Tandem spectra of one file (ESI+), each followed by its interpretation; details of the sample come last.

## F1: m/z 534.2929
70.066[100] C4H8N+
72.081[32] C4H10N+
86.097[8] C5H12N+
224.139[16] C11H18N3O2+
279.133[60] C14H19N2O4+
323.058[5]
470.813[5]
Likely formula C26H39N5O7 ([M+H]+, ion C26H40N5O7+). Retention time: 117 s.

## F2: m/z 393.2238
70.066[21] C4H8N+
72.081[37] C4H10N+
86.097[78] C5H12N+
114.092[100] C6H12NO+
120.081[17] C8H10N+
128.107[90] C7H14NO+
218.918[24]
220.001[15]
273.180[39] C13H25N2O4+
309.181[16] C16H25N2O4+ (CH8O4 lost)
Likely formula C17H32N2O8 ([M+H]+, ion C17H33N2O8+). Likely class: Carboxylic acids and derivatives. Retention time: 119 s.

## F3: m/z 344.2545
70.066[12] C4H8N+
72.081[60] C4H10N+
84.045[6] C4H6NO+
84.081[4] C5H10N+
86.097[100] C5H12N+
185.165[52] C10H21N2O+
213.159[9] C11H21N2O2+
218.226[24]
231.170[4] C11H23N2O3+
303.335[4]
[M+H]+ of C17H33N3O4; a weak lead is Val-Leu-Ile, CCC(C)C(NC(=O)C(CC(C)C)NC(=O)C(N)C(C)C)C(=O)O or something close to it. Likely class: Polypeptides. Retention time: 122 s.
Possible structures for C17H33N3O4 [M+H]+ (probability): Val-Ile-Ile, CCC(C)C(NC(=O)C(NC(=O)C(N)C(C)C)C(C)CC)C(=O)O: 0.06; Val-Ile-Leu, CCC(C)C(NC(=O)C(N)C(C)C)C(=O)NC(CC(C)C)C(=O)O: 0.04; Val-Leu-Ile, CCC(C)C(NC(=O)C(CC(C)C)NC(=O)C(N)C(C)C)C(=O)O: 0.03; none of these: 0.87

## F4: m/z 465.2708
70.066[14] C4H8N+
72.081[8] C4H10N+
84.081[6] C5H10N+
86.097[100] C5H12N+
120.080[8] C8H10N+
136.075[6] C8H10NO+
182.081[14] C9H12NO3+
199.180[22] C11H23N2O+
227.176[7] C12H23N2O2+
303.323[6]
Tentative composition C23H37N4O6+. Another ion of the same compound would help confirm this. Retention time: 127 s.

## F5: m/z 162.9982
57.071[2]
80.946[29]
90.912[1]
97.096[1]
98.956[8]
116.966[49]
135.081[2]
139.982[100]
Likely inorganic or metal-containing ion. Retention time: 129 s.

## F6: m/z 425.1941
61.011[17] C2H5S+
70.066[49] C4H8N+
84.081[19] C5H10N+
86.097[21] C5H12N+
98.061[25] C5H8NO+
104.053[47] C4H10NS+
112.076[95] C6H10NO+
146.063[100] C6H12NOS+
263.140[19] C14H19N2O3+
305.151[41]
Tentative composition C17H33N2O8S+. This scan alone may not settle the call. Retention time: 131 s.

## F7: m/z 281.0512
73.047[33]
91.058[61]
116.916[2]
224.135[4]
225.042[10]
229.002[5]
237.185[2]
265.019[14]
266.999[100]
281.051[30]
Likely siloxane background ion. Retention time: 131 s.

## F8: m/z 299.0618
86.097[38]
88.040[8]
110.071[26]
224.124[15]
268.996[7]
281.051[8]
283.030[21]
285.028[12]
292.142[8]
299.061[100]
Mass differences fit H2O to 281.051. Fragments with one fitting formula: 110.071 C5H8N3+, 88.040 C3H6NO2+, 86.097 C5H12N+. Formula: undetermined. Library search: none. Retention time: 132 s.

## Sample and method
Listed for the study as a whole: Botrytis cinerea, Bacillus subtilis
MS platform: Q Exactive HF
Study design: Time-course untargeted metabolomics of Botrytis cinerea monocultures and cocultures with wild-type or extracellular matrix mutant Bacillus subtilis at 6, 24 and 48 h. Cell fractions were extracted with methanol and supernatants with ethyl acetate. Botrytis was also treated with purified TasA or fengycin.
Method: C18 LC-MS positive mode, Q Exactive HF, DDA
Dataset: Botrytis-Bacillus - Interaction
